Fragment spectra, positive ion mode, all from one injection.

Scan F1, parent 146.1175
**TRACE (below 5%)** 58.0690	60.0832	62.9518	67.0397	69.0345	69.0721	72.0821 [C4H10N+ loss of C3H6O2]	84.9596	85.0307	86.0610	86.9941	88.0468	97.0657	98.0960	100.0272	102.0552	105.0431	112.0217	114.0315	114.0501	114.9586	128.1094	130.0492
**MINOR (5-25%)** 83.0703	91.0564	101.0785	113.0292	144.0504
**MAJOR (25-60%)** 82.0657 [C5H8N+ loss of C2H8O2]	84.0450 [C4H6NO+ loss of C3H10O]	86.0967 [C5H12N+ loss of C2H4O2]	100.0768 [C5H10NO+ loss of C2H6O]	144.1027	146.1172 [C7H16NO2+ (precursor)]
**DOMINANT (above 60% of base peak)** 84.0811 [C5H10N+ loss of C2H6O2]	87.0450 [C4H7O2+ loss of C3H9N]
Ion formula probably C7H16NO2+. This scan alone may not settle the call. Observed at 0.2 min.

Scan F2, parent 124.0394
**MINOR (5-25%)** 81.0453	97.0485	106.0307	107.0503	120.0844	122.0233
**MAJOR (25-60%)** 79.0428	96.0446 [C5H6NO+ loss of CO]
**DOMINANT (above 60% of base peak)** 78.0341 [C5H4N+ loss of CH2O2]	80.0495 [C5H6N+ loss of CO2]	124.0399 [C6H6NO2+ (precursor)]
[M+H]+ of C6H5NO2, probably nicotinic acid, O=C(O)c1cccnc1. Observed at 0.3 min.
Ranked candidates for C6H5NO2 [M+H]+: nicotinic acid, O=C(O)c1cccnc1: 0.88; something else: 0.12

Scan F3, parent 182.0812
**TRACE (below 5%)** 65.0389	77.0392	92.0558	94.0417	94.0651	96.0526	97.9729	103.0561	105.0454	108.0555	117.0537	118.0419	118.0633	120.0535	121.0648	124.0470	137.0799	138.0574	146.0328	154.0754	165.0505	166.0501	167.0426
**MINOR (5-25%)** 107.0493 [C7H7O+ hydroxybenzyl]	109.0656 [C7H9O+ loss of C2H3NO2]	123.0809 [C8H11O+ loss of CHNO2]	147.0445 [C9H7O2+ loss of H2O + NH3]	148.0405 [C8H6NO2+ loss of CH6O]
**MAJOR (25-60%)** 95.0494 [C6H7O+ loss of C3H5NO2]	119.0495 [C8H7O+ loss of CH5NO2]	123.0438 [C7H7O2+ loss of C2H5NO]	136.0761 [C8H10NO+ tyrosine immonium]
**DOMINANT (above 60% of base peak)** 91.0547 [C7H7+ benzyl/tropylium]
[M+H]+ of C9H11NO3, probably Tyrosine, NC(Cc1ccc(O)cc1)C(=O)O. Likely class: Carboxylic acids and derivatives. Observed at 0.3 min.
Ranked candidates for C9H11NO3 [M+H]+: Tyrosine, NC(Cc1ccc(O)cc1)C(=O)O: 0.89; something else: 0.11

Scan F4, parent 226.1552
**TRACE (below 5%)** 83.0514	84.0453	93.0704	96.0415	97.0626	98.0585 [C5H8NO+ loss of C6H12N2O]	110.0679	113.0808	123.0439	123.0819	124.9897	133.0779	134.0927	136.0775	136.1120	137.0761	149.0692	151.0755	155.0762	162.0919	163.0297	166.0503	166.1065	181.1029	209.0366
**MINOR (5-25%)** 70.0661 [C4H8N+ loss of C7H12N2O2]	84.0816 [C5H10N+ loss of C6H10N2O2]	112.0752 [C6H10NO+ loss of C5H10N2O]	126.0734	153.0648 [C7H9N2O2+ loss of C4H11N]	181.1321 [C10H17N2O+ loss of CH3NO]	210.1309	226.1562 [C11H20N3O2+ (precursor)]
**DOMINANT (above 60% of base peak)** 125.0712 [C6H9N2O+ loss of C5H11NO]	154.0743	209.1279 [C11H17N2O2+ loss of NH3]
C11H20N3O2+; most likely C11H19N3O2 as [M+H]+. No structure assigned. Likely class: Carboxylic acids and derivatives. Observed at 0.4 min.
Ranked candidates for C11H19N3O2 [M+H]+: NCCCCC1NC(=O)C2CCCN2C1=O: 0.30; something else: 0.70

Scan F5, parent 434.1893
**TRACE (below 5%)** 72.0814 [C4H10N+]	112.0394 [C5H6NO2+]	112.1128 [C7H14N+]	146.0278 [C5H8NO2S+]	151.0871 [C8H11N2O+]	170.1021	198.1597 [C10H20N3O+]	202.0721	239.1858 [C12H23N4O+ loss of C5H9NO3S2]	252.0822	266.0978	267.1824	289.1685	301.1703 [C13H25N4O2S+ loss of C4H7NO2S]	324.1601	368.2306 [C17H30N5O4+ loss of H2S2]	375.1593	393.1827	417.1675
**MINOR (5-25%)** 127.0867 [C6H11N2O+]	159.0590 [C6H11N2OS+]	183.1133 [C9H15N2O2+]	235.0578	240.1721 [C12H22N3O2+ loss of C5H10N2O2S2]	257.1971 [C12H25N4O2+ loss of C5H7NO2S2]	272.1424 [C12H22N3O2S+ loss of C5H10N2O2S]	304.1151 [C12H22N3O2S2+ loss of C5H10N2O2]	306.1292	323.1574 [C12H27N4O2S2+ loss of C5H5NO2]	347.1544	374.1672 [C15H28N5O2S2+ loss of C2H4O2]	392.1781 [C15H30N5O3S2+ loss of C2H2O]	416.1786 [C17H30N5O3S2+ loss of H2O]
**MAJOR (25-60%)** 169.0973 [C8H13N2O2+]	201.0694
**DOMINANT (above 60% of base peak)** 434.1893 [C17H32N5O4S2+ (precursor)]
C17H32N5O4S2+; most likely C17H31N5O4S2 as [M+H]+. No structure assigned. This scan alone may not settle the call. Observed at 0.4 min.

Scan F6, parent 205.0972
**TRACE (below 5%)** 74.0226	79.0571	103.0540	105.0693	109.0662	116.0585	121.0267	127.0584	128.0575	129.0668	133.0838	144.0481	145.0639	145.0850	155.0617	160.0783	161.0598	164.0381	171.0648
**MINOR (5-25%)** 91.0544 [C7H7+ loss of C4H6N2O2]	115.0544 [C9H7+ loss of C2H6N2O2]	117.0592	119.0683	130.0661 [C9H8N+ indolylmethyl (quinolinium)]	132.0817 [C9H10N+ loss of C2H3NO2]	142.0653 [C10H8N+ loss of CH5NO2]	147.0638	159.0923 [C10H11N2+ tryptophan immonium]	170.0603 [C11H8NO+ loss of H2O + NH3]	188.0700 [C11H10NO2+ loss of NH3]
**MAJOR (25-60%)** 143.0729	144.0811 [C10H10N+ loss of CH3NO2]
**DOMINANT (above 60% of base peak)** 118.0653 [C8H8N+ loss of C3H5NO2]	146.0606 [C9H8NO+ loss of C2H5NO]
[M+H]+ of C11H12N2O2, probably Tryptophan, NC(Cc1c[nH]c2ccccc12)C(=O)O. Observed at 0.9 min.
Ranked candidates for C11H12N2O2 [M+H]+: Tryptophan, NC(Cc1c[nH]c2ccccc12)C(=O)O: 0.72; something else: 0.28

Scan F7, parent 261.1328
**TRACE (below 5%)** 86.0980 [C5H12N+ loss of C8H5N3O2]	95.0853 [C7H11+ loss of C6H6N4O2]	105.0705 [C8H9+ loss of C5H8N4O2]	128.0681	147.0837	158.0577	210.1087	244.1182
**MINOR (5-25%)** 91.0563	98.9761	115.0527 [C9H7+ loss of C4H10N4O2]	118.0663 [C8H8N+ loss of C5H9N3O2]	123.0813 [C8H11O+ loss of C5H6N4O]	132.0803 [C9H10N+ loss of C4H7N3O2]	144.0826	146.0602 [C9H8NO+ loss of C4H9N3O]	169.1340	215.1423	259.1153
**DOMINANT (above 60% of base peak)** 261.1317 [C13H17N4O2+ (precursor)]
Ion formula probably C13H17N4O2+. This scan alone may not settle the call. Observed at 1.0 min.
Ranked candidates for C13H16N4O2 [M+H]+: 2-amino-N-(2-amino-2-oxoethyl)-3-(1H-indol-3-yl)propanamide, NC(=O)CNC(=O)C(N)Cc1c[nH]c2ccccc12: 0.30; something else: 0.70

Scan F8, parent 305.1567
**TRACE (below 5%)** 157.0141
**MINOR (5-25%)** 137.0595 [C8H9O2+ loss of C4H17NaO5]
**DOMINANT (above 60% of base peak)** 305.1571 [C12H26NaO7+ (precursor)]
Tentatively Hexaethylene glycol, OCCOCCOCCOCCOCCOCCO (C12H26O7, [M+Na]+). This ion alone may not settle the call. Observed at 2.1 min.

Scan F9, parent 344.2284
**TRACE (below 5%)** 70.0642	91.0538 [C7H7+]	116.0688	125.0733	139.0072	144.1013	156.0767	163.0728	174.0380	178.0659	183.0864 [C6H15O6+ loss of C8H19NO2]	189.0838
**MINOR (5-25%)** 86.0984	87.0441 [C4H7O2+]	90.0613	110.0713	128.1064	130.0856	141.0021 [C2H5O7+]	155.0814	168.1398 [C10H18NO+ loss of C4H16O7]	170.1151	184.0791 [C5H14NO6+ loss of C9H20O2]	187.1503	188.1249	195.1165	283.1750 [C12H27O7+ loss of C2H7NO]	301.1083	327.1981 [C14H31O8+ loss of NH3]
**MAJOR (25-60%)** 177.1131 [C8H17O4+ loss of C6H17NO4]
**DOMINANT (above 60% of base peak)** 89.0604 [C4H9O2+]	133.0862 [C6H13O3+]	186.1493 [C10H20NO2+ loss of C4H14O6]
Ion formula probably C14H34NO8+. Likely class: Organooxygen compounds. Observed at 3.1 min.

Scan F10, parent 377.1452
**TRACE (below 5%)** 84.0791 [C5H10N+]	97.0627	102.0541	120.0788 [C8H10N+]	128.0678	129.0694	130.0828	137.0616	141.1004	143.0213	149.1300	154.1218 [C9H16NO+]	160.1124 [C11H14N+]	165.0646	175.0416	194.1226	197.1294	205.0989	209.0798	209.1231	211.0906	218.0918	255.1143	260.0928	319.1876	331.2114	334.1357	359.1325 [C17H19N4O5+ loss of H2O]	375.1973
**MINOR (5-25%)** 172.0871 [C10H10N3+]	198.0679	200.0833	216.0798 [C16H10N+ loss of CH11N3O6]	244.0904
**MAJOR (25-60%)** 377.1471 [C17H21N4O6+ (precursor)]
**DOMINANT (above 60% of base peak)** 243.0874
[M+H]+ of C17H20N4O6, probably Riboflavin, Cc1cc2nc3c(=O)[nH]c(=O)nc-3n(CC(O)C(O)C(O)CO)c2cc1C. Likely class: Pteridines and derivatives. Observed at 3.3 min.
Ranked candidates for C17H20N4O6 [M+H]+: Riboflavin, Cc1cc2nc3c(=O)[nH]c(=O)nc-3n(CC(O)C(O)C(O)CO)c2cc1C: 0.90; something else: 0.10

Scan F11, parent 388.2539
**TRACE (below 5%)** 86.0974	97.0632	116.0694	124.0775	127.1239	128.1106	129.1042	130.0879	132.1023	137.0597	139.0060	145.1004	157.0966	174.1116	189.1230	195.1146 [C15H15+ loss of CH23NO9]	199.1078	212.1297	221.1305	223.1057	231.1321	243.0765	283.1825	327.2041
**MINOR (5-25%)** 87.0453 [C4H7O2+]	90.0636	114.0913	125.1074	134.0895	153.1022	171.1134	177.1136 [C8H17O4+]	181.0955	371.2253 [C16H35O9+ loss of NH3]
**DOMINANT (above 60% of base peak)** 89.0600 [C4H9O2+]	133.0861 [C6H13O3+]
[M+NH4]+ of C16H34O9, probably Octaethylene glycol, OCCOCCOCCOCCOCCOCCOCCOCCO. This scan alone may not settle the call. Observed at 3.3 min.
Ranked candidates for C16H34O9 [M+NH4]+: Octaethylene glycol, OCCOCCOCCOCCOCCOCCOCCOCCO: 0.83; something else: 0.17

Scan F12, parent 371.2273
**TRACE (below 5%)** 137.0587 [C8H9O2+]	139.0737 [C8H11O2+]	178.0720	194.1153	223.0934	282.0821	369.2219
**MINOR (5-25%)** 86.0968	98.0954	110.0700	116.0696	120.0796	134.0890	137.0950 [C9H13O+]	138.0926	139.0100	141.0715 [C11H9+]	164.0723	172.0809	176.0820	181.0939	191.0783	204.1030	210.0884	211.1348	213.1169	215.1362	243.0575	291.1387	353.1656	369.1740
**MAJOR (25-60%)** 133.0852 [C6H13O3+]
**DOMINANT (above 60% of base peak)** 89.0597 [C4H9O2+]
Ion formula probably C16H35O9+. This ion alone may not settle the call. Observed at 3.3 min.

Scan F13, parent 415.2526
**TRACE (below 5%)** 86.0961	90.0636	107.0836	108.0756	110.0696	112.0753	130.0660	131.0687	134.0895	135.0414	136.0787	138.0496	143.0849	178.1131	183.0914	202.1084	215.1394	216.1010	220.0679	236.1784	238.0762	243.0693	249.0703	261.0755	313.0989	315.2122	413.2068
**MINOR (5-25%)** 87.0447 [C4H7O2+]	138.0928	149.0222 [C8H5O3+]	177.1125 [C8H17O4+]	191.0694 [C11H11O3+]	314.2064
**MAJOR (25-60%)** 137.0455 [C4H9O5+]
**DOMINANT (above 60% of base peak)** 89.0597 [C4H9O2+]	133.0855 [C6H13O3+]
[M+H]+ of C18H38O10, probably Nonaethylene glycol, OCCOCCOCCOCCOCCOCCOCCOCCOCCO. Likely class: Organooxygen compounds. Observed at 3.5 min.
Ranked candidates for C18H38O10 [M+H]+: Nonaethylene glycol, OCCOCCOCCOCCOCCOCCOCCOCCOCCO: 0.72; something else: 0.28

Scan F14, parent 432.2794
**TRACE (below 5%)** 70.0648	84.0807	85.0300	86.0968	87.0428	88.0471	95.0855	103.0398	116.0716	117.0894	130.0854	131.0718	136.0733	142.0881	157.1316	166.0856	167.0725	178.1138	184.1317	187.1444	197.0427	221.1395	248.1122	251.1243	263.1266	308.0866	327.1995	371.2262	416.2555
**MINOR (5-25%)** 90.0634	134.0868	247.1115	415.2531 [C18H39O10+ loss of NH3]
**MAJOR (25-60%)** 177.1122 [C8H17O4+]
**DOMINANT (above 60% of base peak)** 89.0599 [C4H9O2+]	133.0856 [C6H13O3+]
[M+NH4]+ of C18H38O10, probably Nonaethylene glycol, OCCOCCOCCOCCOCCOCCOCCOCCOCCO. Observed at 3.5 min.
Ranked candidates for C18H38O10 [M+NH4]+: Nonaethylene glycol, OCCOCCOCCOCCOCCOCCOCCOCCOCCO: 0.85; something else: 0.15

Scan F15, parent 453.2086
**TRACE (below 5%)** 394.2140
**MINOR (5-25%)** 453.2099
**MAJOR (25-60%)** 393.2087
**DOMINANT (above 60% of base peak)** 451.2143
Ion formula probably C18H38KO10+. This ion alone may not settle the call. Much of the strong signal is not assigned to this ion. Observed at 3.5 min.

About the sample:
Source: Homo sapiens
Acquired on: maXis
Preparation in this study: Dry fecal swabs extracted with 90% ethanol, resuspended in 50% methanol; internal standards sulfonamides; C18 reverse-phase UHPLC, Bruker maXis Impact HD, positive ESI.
Sample metadata: material: feces (swab extract); extract: 90% ethanol, resuspended in 50% methanol; method: C18 RP-UHPLC, positive ESI, Bruker maXis Impact HD
Data set: feeding study
